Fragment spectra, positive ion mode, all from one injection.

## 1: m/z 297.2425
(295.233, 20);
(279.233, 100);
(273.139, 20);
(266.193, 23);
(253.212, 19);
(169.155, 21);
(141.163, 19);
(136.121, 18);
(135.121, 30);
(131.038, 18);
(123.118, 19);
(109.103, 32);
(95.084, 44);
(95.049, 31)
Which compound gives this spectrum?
Ion formula C18H33O3+; adduct and structure open. Some main peaks are unassigned, so the spectrum may be mixed. Observed at 185 s.

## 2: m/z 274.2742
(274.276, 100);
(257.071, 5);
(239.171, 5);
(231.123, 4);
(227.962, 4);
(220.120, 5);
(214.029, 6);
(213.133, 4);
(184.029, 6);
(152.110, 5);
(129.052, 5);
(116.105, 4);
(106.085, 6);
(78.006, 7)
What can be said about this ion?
Fragments with one fitting formula: 106.085 C4H12NO2+. No confident formula. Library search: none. Observed at 183 s.

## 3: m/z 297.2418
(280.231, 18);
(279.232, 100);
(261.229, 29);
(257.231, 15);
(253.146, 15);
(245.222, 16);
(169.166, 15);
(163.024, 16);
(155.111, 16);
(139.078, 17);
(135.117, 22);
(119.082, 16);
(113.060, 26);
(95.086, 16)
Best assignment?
Ion formula C18H33O3+; adduct and structure open. Observed at 183 s.

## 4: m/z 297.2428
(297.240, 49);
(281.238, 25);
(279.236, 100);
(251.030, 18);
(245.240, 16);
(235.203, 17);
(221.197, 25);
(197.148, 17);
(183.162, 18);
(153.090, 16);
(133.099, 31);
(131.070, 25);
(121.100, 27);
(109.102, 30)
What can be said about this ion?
Ion formula C18H33O3+; adduct and structure open. Some main peaks are unassigned, so the spectrum may be mixed. Observed at 187 s.

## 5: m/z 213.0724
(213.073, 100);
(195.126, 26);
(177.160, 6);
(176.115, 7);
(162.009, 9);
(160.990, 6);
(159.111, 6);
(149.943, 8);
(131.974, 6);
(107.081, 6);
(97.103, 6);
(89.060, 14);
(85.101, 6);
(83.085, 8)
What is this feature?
Fragments with one fitting formula: 107.081 C3H11N2O2+, 89.060 C4H9O2+, 85.101 C6H13+, 83.085 C6H11+. No confident formula. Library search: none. Observed at 180 s.

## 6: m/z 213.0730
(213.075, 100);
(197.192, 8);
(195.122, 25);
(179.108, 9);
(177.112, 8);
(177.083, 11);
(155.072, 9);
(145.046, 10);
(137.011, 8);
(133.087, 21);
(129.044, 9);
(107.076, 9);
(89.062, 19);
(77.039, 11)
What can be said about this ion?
Fragments with one fitting formula: 129.044 C8H5N2+, 77.039 C6H5+. No confident formula. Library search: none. Observed at 178 s.

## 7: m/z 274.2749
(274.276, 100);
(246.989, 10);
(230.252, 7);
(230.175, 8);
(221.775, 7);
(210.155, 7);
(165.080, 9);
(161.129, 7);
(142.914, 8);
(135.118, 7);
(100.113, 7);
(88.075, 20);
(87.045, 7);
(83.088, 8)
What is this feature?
Fragments with one fitting formula: 100.113 C6H14N+, 88.075 C4H10NO+. No confident formula. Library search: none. Observed at 182 s.

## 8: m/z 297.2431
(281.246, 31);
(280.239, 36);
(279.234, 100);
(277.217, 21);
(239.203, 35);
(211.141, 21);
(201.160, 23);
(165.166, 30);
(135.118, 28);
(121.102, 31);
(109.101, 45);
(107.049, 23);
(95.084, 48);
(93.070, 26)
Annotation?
Ion formula C18H33O3+; adduct and structure open. Observed at 186 s.

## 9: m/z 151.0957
(151.097, 45) C6H15O4+ (precursor);
(134.093, 6);
(133.083, 13);
(107.069, 7);
(95.084, 9);
(89.059, 100) C4H9O2+ (loss of C2H6O2)
Which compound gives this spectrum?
Tentatively Triethylene glycol, OCCOCCOCCO or a related isomer (C6H14O4, [M+H]+). Class: Organooxygen compounds. Confidence 0.51. Observed at 186 s.
Chance of each structure for C6H14O4 [M+H]+: Triethylene glycol, OCCOCCOCCO 46%; none of these 54%

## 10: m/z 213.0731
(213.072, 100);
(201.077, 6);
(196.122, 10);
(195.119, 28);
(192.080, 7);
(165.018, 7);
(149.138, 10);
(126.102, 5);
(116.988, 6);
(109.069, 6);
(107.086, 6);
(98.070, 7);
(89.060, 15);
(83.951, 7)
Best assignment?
Fragments with one fitting formula: 98.070 C4H8N3+, 89.060 C4H9O2+. No confident formula. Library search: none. Observed at 180 s.

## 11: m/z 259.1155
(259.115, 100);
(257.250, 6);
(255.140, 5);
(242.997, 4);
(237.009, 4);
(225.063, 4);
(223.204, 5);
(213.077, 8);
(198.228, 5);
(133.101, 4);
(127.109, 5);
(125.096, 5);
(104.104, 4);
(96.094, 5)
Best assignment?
Fragments with one fitting formula: 133.101 C10H13+. No confident formula. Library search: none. Observed at 186 s.

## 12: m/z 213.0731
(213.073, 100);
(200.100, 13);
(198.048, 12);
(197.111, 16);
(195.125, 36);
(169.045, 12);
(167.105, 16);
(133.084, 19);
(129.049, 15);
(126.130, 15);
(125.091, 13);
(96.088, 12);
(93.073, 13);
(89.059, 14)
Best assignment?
Fragments with one fitting formula: 89.059 C4H9O2+. No confident formula. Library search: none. Observed at 179 s.

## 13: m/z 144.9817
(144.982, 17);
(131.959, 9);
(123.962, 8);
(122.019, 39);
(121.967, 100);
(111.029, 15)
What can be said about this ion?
Likely inorganic or metal-containing ion. Confidence 0.80. Observed at 182 s.

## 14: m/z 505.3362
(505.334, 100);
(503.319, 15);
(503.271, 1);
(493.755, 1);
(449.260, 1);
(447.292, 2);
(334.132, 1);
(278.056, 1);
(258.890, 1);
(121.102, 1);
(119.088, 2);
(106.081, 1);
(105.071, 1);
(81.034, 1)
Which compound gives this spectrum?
Ion formula probably C34H41N4+. This scan alone may not settle the call. Observed at 180 s.

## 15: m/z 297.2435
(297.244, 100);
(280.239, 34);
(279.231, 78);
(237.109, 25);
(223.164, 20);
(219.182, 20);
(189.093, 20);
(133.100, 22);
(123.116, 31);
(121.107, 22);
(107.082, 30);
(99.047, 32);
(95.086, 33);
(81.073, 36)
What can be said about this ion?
Fragments with one fitting formula: 95.086 C7H11+. No confident formula. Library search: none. Observed at 182 s.

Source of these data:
Acquired on: maXis
Run type: blank
Data set: AMG 500 09202016
Accession: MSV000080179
